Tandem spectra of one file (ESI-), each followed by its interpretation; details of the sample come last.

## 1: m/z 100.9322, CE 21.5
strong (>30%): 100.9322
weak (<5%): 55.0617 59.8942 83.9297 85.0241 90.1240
Reads as inorganic or metal-containing ion. A better scan would help confirm this. Estimated probability 0.78. Eluted at 14.1 min.

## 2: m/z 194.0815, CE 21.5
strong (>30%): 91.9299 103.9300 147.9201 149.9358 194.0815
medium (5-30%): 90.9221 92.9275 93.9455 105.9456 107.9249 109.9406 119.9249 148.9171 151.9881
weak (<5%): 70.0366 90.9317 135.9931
Reads as inorganic or metal-containing ion. Estimated probability 0.80. The spectrum may be mixed. Eluted at 14.1 min.

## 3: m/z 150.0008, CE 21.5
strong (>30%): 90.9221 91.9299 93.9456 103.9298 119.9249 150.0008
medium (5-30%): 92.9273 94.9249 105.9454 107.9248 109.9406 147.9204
Reads as inorganic or metal-containing ion. Estimated probability 0.80. The spectrum may be mixed. Eluted at 14.1 min.

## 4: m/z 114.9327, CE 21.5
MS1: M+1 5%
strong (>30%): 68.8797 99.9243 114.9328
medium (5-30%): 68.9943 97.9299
Reads as inorganic or metal-containing ion. Estimated probability 0.80. Eluted at 14.1 min.

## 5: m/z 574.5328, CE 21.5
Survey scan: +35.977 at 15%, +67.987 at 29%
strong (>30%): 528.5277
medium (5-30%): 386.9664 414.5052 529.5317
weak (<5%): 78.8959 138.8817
Reads as inorganic or metal-containing ion. Estimated probability 0.65. Eluted at 14.1 min.

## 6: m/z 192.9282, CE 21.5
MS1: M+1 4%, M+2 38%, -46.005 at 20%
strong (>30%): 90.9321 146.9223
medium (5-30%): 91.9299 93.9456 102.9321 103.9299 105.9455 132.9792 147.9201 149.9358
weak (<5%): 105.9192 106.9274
Reads as inorganic or metal-containing ion. Estimated probability 0.80. Eluted at 14.1 min.

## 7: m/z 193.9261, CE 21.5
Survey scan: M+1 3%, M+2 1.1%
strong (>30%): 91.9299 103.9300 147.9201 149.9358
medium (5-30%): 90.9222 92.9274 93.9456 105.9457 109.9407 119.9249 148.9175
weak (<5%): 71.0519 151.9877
Reads as inorganic or metal-containing ion. Estimated probability 0.80. Eluted at 14.1 min.

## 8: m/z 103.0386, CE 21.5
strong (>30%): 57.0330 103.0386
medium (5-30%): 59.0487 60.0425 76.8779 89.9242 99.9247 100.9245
Neutral losses: CO2 to 59.0487, CH2O2 to 57.0330. No formula scored well. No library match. Eluted at 14.1 min.

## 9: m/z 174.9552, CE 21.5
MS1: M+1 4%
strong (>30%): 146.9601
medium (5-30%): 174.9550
Reads as inorganic or metal-containing ion. Estimated probability 0.80. Eluted at 14.1 min.

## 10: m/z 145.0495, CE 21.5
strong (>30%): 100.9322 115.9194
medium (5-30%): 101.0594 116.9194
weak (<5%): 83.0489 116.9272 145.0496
Reads as inorganic or metal-containing ion. Estimated probability 0.80. The spectrum may be mixed. Eluted at 14.1 min.

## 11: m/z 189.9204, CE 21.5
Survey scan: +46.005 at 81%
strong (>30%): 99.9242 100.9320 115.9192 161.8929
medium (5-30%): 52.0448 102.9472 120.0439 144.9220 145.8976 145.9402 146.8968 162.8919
Reads as inorganic or metal-containing ion. Estimated probability 0.80. Eluted at 14.1 min.

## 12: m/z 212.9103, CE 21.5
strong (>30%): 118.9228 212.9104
Reads as inorganic or metal-containing ion. Estimated probability 0.80. Eluted at 14.2 min.

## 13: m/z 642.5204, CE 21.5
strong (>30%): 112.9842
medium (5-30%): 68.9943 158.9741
Reads as inorganic or metal-containing ion. Estimated probability 0.80. Eluted at 14.2 min.

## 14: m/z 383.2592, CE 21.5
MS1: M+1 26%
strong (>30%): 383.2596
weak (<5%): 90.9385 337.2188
The ion is C25H35O3-. A better scan would help confirm this. Eluted at 14.2 min.

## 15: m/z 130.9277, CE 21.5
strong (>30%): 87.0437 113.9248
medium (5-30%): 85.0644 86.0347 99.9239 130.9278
Reads as inorganic or metal-containing ion. Estimated probability 0.80. The spectrum may be mixed. Eluted at 14.2 min.

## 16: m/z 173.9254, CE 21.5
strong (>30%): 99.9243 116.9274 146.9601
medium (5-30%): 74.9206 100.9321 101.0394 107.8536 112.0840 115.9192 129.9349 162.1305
Reads as inorganic or metal-containing ion. Estimated probability 0.80. Eluted at 14.2 min.

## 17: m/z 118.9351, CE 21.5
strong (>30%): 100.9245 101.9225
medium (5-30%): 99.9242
Reads as inorganic or metal-containing ion. A better scan would help confirm this. Estimated probability 0.78. The spectrum may be mixed. Eluted at 14.2 min.

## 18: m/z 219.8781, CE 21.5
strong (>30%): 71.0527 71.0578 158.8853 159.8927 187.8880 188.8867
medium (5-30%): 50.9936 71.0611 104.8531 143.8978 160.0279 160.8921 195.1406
Reads as inorganic or metal-containing ion. Estimated probability 0.80. Eluted at 14.2 min.

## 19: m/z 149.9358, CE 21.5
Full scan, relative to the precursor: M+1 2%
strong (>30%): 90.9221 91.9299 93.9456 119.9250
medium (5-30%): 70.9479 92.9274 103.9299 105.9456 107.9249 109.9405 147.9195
Reads as inorganic or metal-containing ion. Estimated probability 0.80. Eluted at 14.2 min.

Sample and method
Organism or sample type: Solanum lycopersicum
Acquired on: Thermo Q Exactive Plus Orbitrap
Preparation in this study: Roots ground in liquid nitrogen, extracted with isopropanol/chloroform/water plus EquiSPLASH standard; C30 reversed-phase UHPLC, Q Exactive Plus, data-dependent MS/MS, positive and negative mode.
Strain: Moneymaker
Method: C30 reversed phase, negative mode
Extract: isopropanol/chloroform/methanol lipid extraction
Treatment: control (no waterlogging)
Material: roots
Study: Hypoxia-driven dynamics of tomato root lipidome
